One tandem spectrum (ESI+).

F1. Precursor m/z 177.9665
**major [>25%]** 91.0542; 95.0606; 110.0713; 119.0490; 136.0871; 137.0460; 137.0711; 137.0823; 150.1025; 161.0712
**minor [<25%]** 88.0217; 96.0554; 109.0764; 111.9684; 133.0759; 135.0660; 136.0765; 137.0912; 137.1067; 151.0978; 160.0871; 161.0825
No formula scored well. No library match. Observed at 13.1 min.

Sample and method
Source given for the study: environmental samples
Mass spectrometer: Q Exactive
Study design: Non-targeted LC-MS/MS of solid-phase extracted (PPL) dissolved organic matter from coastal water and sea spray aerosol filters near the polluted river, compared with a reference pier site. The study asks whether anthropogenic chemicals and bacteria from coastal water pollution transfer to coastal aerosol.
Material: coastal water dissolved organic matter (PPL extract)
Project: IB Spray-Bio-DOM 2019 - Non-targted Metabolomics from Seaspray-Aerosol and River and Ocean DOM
